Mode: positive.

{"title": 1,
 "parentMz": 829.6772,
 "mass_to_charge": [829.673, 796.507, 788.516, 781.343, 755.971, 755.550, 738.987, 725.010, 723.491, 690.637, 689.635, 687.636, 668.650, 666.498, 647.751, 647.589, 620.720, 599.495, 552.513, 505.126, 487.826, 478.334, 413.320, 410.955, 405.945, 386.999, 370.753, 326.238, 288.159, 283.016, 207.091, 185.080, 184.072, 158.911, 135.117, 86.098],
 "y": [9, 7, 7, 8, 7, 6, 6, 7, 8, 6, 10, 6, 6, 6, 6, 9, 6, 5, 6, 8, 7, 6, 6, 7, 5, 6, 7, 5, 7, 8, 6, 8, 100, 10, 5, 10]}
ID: Ion formula probably C47H94N2O7P+. Confidence 0.74. tR 442 s.
Assigned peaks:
- 829.673 C47H94N2O7P+ precursor
- 690.637 C44H84NO4+
- 135.117 C10H15+

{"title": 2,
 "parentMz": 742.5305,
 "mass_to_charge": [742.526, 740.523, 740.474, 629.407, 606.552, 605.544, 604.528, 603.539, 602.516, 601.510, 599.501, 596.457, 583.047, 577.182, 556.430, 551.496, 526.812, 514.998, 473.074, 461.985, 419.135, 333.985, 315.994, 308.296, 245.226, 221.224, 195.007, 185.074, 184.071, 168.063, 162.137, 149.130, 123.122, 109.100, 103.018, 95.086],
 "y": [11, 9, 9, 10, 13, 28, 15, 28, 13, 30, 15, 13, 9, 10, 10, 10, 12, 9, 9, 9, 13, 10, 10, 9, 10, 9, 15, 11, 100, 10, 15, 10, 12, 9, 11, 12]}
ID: Ion formula probably C41H77NO8P+. This scan alone may not settle the call. Confidence 0.54. tR 448 s.
Assigned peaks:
- 604.528 C38H70NO4+
- 599.501 C39H67O4+
- 556.430 C28H63NO7P+
- 308.296 C20H38NO+
- 245.226 C18H29+
- 221.224 C16H29+
- 109.100 C8H13+
- 95.086 C7H11+

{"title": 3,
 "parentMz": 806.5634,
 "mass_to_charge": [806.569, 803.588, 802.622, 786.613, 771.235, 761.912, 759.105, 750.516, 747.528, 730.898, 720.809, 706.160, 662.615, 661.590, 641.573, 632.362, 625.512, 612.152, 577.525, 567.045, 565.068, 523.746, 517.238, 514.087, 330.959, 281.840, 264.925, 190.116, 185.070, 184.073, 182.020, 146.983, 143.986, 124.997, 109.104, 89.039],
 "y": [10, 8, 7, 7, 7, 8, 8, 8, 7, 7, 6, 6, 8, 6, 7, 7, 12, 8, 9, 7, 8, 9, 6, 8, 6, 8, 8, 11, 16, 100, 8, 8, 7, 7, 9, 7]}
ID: A weak lead: PC 38:6, C46H80NO8P, [M+H]+. Confidence 0.57. tR 455 s.
Assigned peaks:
- 806.569 C46H81NO8P+ precursor
- 747.528 C44H76O7P+
- 182.020 C4H9NO5P+
- 146.983 C4H4O4P+
- 89.039 C7H5+

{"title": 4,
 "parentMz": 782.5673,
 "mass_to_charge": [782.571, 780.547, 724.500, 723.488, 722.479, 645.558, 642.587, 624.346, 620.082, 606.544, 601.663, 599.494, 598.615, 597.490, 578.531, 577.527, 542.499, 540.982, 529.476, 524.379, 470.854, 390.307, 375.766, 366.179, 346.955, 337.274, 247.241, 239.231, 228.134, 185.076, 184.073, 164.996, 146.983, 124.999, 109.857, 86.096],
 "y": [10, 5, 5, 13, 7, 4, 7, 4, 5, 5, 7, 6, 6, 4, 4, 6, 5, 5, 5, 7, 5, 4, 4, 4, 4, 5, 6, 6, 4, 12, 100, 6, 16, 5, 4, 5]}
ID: C44H81NO8P+; most likely C44H80NO8P as [M+H]+. No structure assigned. Class: Glycerophospholipids. Confidence 0.77. tR 458 s.
Assigned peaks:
- 782.571 C44H81NO8P+ precursor
- 723.488 C41H72O8P+
- 645.558 C38H78O5P+
- 606.544 C38H72NO4+
- 578.531 C40H68NO+
- 337.274 C21H37O3+
- 247.241 C18H31+
- 228.134 C8H23NO4P+
- 146.983 C4H4O4P+
- 124.999 C2H6O4P+
- 86.096 C5H12N+

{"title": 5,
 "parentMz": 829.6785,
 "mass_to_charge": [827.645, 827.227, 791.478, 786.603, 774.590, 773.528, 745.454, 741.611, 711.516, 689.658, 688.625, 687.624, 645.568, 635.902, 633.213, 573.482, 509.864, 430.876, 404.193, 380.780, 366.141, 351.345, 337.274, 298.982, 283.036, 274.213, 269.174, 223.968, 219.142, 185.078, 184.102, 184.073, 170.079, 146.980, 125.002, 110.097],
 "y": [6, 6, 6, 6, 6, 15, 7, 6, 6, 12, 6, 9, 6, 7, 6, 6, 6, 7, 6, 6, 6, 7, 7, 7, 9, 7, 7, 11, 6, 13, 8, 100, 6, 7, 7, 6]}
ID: Ion formula probably C47H94N2O7P+. Confidence 0.74. tR 472 s.
Assigned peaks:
- 741.611 C44H86O6P+
- 688.625 C44H82NO4+
- 269.174 C15H25O4+
- 110.097 C7H12N+

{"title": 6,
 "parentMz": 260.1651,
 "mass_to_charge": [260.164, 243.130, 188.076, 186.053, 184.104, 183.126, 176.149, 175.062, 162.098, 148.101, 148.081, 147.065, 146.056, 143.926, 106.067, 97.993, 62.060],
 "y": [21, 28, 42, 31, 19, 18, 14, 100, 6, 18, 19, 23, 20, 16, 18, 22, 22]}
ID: [M+H]+ of C16H21NO2; best candidate, uncertain: 2-heptyl-3-hydroxy-4(1H)-Quinolone, CCCCCCCc1nc2ccccc2c(O)c1O. Some main peaks are unassigned, so the spectrum may be mixed. tR 472 s.

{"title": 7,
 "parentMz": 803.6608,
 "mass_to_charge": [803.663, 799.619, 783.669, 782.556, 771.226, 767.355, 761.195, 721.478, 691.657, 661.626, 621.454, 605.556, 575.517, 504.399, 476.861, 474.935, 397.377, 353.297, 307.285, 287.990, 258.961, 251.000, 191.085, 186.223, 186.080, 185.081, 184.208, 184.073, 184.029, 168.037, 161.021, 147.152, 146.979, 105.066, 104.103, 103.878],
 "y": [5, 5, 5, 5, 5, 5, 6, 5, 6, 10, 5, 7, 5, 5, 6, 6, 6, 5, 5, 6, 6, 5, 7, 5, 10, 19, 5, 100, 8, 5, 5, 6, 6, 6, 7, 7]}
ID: Ion formula probably C45H92N2O7P+. Confidence 0.74. tR 479 s.
Assigned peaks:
- 803.663 C45H92N2O7P+ precursor
- 621.454 C32H66N2O7P+
- 575.517 C34H72O4P+
- 397.377 C24H49N2O2+
- 191.085 C15H11+
- 186.223 C12H28N+
- 161.021 C2H10O6P+
- 105.066 C3H9N2O2+

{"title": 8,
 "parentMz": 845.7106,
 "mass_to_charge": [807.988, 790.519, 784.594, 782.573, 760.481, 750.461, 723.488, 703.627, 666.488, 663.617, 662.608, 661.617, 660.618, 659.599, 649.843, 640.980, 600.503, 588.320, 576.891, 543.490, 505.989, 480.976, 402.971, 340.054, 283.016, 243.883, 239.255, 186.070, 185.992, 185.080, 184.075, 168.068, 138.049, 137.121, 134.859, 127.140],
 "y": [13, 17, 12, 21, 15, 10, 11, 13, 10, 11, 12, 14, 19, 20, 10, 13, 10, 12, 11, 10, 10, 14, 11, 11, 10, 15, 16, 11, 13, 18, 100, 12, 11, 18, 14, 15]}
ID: A weak lead: PC O-40:2, C48H94NO7P, [M+NH4]+. tR 485 s.

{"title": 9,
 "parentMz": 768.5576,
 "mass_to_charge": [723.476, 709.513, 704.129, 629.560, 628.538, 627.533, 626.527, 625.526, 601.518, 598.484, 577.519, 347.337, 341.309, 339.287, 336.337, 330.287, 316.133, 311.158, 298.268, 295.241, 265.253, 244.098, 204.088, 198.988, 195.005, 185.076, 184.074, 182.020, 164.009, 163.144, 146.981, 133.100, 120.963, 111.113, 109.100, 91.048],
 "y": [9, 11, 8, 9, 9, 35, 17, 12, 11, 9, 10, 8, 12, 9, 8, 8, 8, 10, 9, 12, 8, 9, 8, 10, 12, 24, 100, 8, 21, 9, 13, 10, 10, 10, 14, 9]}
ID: Ion formula probably C43H79NO8P+. Class: Glycerophospholipids. Confidence 0.74. tR 497 s.
Assigned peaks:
- 709.513 C41H74O7P+
- 627.533 C41H71O4+
- 626.527 C37H73NO4P+
- 601.518 C39H69O4+
- 577.519 C37H69O4+
- 339.287 C21H39O3+
- 316.133 C21H18NO2+
- 311.158 C13H28O6P+
- 265.253 C18H33O+
- 244.098 C14H14NO3+
- 204.088 C8H14NO5+
- 195.005 C5H8O6P+
- 182.020 C4H9NO5P+
- 164.009 C4H7NO4P+
- 133.100 C10H13+
- 109.100 C8H13+

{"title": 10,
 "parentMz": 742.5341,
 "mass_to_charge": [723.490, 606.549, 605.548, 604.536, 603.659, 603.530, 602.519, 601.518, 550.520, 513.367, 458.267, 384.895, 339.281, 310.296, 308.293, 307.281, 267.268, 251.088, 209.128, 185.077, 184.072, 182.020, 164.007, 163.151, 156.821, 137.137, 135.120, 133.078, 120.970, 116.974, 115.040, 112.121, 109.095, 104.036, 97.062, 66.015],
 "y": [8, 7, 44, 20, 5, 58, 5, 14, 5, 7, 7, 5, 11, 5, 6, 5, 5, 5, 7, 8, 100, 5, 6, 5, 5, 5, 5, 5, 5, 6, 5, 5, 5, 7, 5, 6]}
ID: Ion formula probably C41H77NO8P+. Class: Glycerophospholipids. Confidence 0.81. tR 499 s.
Assigned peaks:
- 605.548 C39H73O4+
- 603.530 C39H71O4+
- 601.518 C39H69O4+
- 550.520 C35H68NO3+
- 513.367 C29H54O5P+
- 458.267 C23H41NO6P+
- 308.293 C20H38NO+
- 267.268 C18H35O+
- 209.128 C9H22O3P+
- 182.020 C4H9NO5P+
- 116.974 C3H2O3P+

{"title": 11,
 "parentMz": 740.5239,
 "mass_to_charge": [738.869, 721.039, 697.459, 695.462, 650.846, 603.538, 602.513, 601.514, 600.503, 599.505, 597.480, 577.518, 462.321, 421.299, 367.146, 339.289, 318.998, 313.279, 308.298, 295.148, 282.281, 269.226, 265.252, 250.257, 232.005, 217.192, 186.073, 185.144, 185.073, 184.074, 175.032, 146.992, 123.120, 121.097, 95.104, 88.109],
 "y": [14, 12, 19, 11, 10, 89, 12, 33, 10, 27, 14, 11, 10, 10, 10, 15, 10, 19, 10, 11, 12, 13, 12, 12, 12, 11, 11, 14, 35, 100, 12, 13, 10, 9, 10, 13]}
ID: Ion formula probably C41H75NO8P+. Class: Glycerophospholipids. Confidence 0.81. tR 502 s.
Assigned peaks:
- 695.462 C39H68O8P+
- 603.538 C39H71O4+
- 602.513 C38H68NO4+
- 601.514 C39H69O4+
- 599.505 C39H67O4+
- 577.518 C37H69O4+
- 462.321 C27H44NO5+
- 339.289 C21H39O3+
- 295.148 C23H19+
- 269.226 C20H29+
- 265.252 C18H33O+
- 217.192 C16H25+

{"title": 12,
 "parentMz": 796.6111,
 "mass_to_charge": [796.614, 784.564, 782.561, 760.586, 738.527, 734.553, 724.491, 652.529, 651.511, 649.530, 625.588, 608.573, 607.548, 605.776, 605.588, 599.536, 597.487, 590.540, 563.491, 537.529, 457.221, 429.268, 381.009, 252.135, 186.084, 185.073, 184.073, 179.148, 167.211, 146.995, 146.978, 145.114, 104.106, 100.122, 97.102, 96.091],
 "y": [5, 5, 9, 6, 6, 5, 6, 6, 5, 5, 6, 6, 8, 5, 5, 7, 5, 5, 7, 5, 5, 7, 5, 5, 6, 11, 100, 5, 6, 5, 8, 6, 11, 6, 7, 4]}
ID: Fragments with one fitting formula: 104.106 C5H14NO+, 97.102 C7H13+. No formula scored well. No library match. tR 525 s.

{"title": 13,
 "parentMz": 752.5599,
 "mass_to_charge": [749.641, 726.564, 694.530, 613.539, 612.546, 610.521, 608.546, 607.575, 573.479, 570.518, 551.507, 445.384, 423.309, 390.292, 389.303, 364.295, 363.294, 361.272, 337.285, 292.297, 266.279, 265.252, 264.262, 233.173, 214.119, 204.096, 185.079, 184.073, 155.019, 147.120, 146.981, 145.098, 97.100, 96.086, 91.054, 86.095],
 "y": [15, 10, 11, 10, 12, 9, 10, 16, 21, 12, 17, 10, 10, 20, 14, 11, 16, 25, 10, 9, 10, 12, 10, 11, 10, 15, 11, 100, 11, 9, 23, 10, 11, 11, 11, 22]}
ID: Ion formula probably C43H79NO7P+. Class: Glycerophospholipids. Confidence 0.74. tR 532 s.
Assigned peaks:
- 612.546 C37H75NO3P+
- 389.303 C25H41O3+
- 364.295 C19H43NO3P+
- 361.272 C23H37O3+
- 292.297 C20H38N+
- 265.252 C18H33O+
- 233.173 C12H25O4+
- 214.119 C7H21NO4P+
- 97.100 C7H13+
- 91.054 C7H7+
- 86.095 C5H12N+

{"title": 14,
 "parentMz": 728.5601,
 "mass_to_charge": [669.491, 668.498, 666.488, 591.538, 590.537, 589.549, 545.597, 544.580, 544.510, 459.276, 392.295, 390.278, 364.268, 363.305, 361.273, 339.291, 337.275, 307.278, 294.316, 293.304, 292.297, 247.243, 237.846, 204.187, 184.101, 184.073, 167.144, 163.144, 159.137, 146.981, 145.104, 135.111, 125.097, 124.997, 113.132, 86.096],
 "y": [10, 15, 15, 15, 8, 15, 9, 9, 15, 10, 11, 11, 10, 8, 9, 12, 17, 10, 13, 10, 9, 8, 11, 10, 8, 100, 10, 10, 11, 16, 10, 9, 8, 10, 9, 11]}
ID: Ion formula probably C41H79NO7P+. Class: Glycerophospholipids. Confidence 0.64. tR 533 s.
Assigned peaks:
- 668.498 C38H71NO6P+
- 666.488 C38H69NO6P+
- 591.538 C38H71O4+
- 545.597 C39H77+
- 544.580 C38H74N+
- 544.510 C36H66NO2+
- 392.295 C27H38NO+
- 363.305 C27H39+
- 361.273 C23H37O3+
- 294.316 C20H40N+
- 292.297 C20H38N+
- 247.243 C18H31+
- 159.137 C9H19O2+
- 113.132 C8H17+
- 86.096 C5H12N+

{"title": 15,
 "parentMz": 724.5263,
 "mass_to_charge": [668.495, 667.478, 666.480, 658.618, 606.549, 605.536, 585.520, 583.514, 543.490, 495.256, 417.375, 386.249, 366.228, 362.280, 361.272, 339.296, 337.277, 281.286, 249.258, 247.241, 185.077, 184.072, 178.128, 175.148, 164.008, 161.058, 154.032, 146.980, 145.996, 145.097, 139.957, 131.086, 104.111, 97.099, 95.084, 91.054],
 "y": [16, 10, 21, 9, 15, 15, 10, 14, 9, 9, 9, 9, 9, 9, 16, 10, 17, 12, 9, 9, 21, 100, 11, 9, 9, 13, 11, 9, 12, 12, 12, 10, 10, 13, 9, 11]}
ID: Ion formula probably C41H75NO7P+. Class: Glycerophospholipids. Confidence 0.68. tR 549 s.
Assigned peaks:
- 668.495 C38H71NO6P+
- 666.480 C38H69NO6P+
- 585.520 C39H69O3+
- 417.375 C28H49O2+
- 386.249 C27H32NO+
- 361.272 C23H37O3+
- 249.258 C18H33+
- 247.241 C18H31+
- 175.148 C13H19+
- 161.058 C10H9O2+
- 131.086 C10H11+
- 95.084 C7H11+
- 91.054 C7H7+

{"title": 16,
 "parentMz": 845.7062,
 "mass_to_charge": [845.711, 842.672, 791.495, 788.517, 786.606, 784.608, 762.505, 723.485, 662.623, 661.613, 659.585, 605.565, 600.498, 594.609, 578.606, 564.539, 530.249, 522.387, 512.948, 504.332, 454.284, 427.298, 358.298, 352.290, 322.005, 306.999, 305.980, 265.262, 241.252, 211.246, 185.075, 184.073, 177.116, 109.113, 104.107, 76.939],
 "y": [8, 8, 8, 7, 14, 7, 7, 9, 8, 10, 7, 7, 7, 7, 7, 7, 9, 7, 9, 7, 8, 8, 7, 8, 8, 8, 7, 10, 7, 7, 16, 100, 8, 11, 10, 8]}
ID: A weak lead: PC O-40:2, C48H94NO7P, [M+NH4]+. This scan alone may not settle the call. Confidence 0.69. tR 556 s.
Assigned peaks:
- 845.711 C48H98N2O7P+ precursor
- 661.613 C43H81O4+
- 522.387 C27H57NO6P+
- 265.262 C17H33N2+
- 241.252 C16H33O+
- 104.107 C5H14NO+

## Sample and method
MS platform: maXis
Preparation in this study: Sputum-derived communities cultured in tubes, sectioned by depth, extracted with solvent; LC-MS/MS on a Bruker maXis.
Run type: standard
Project: 3D WinCF Tubes
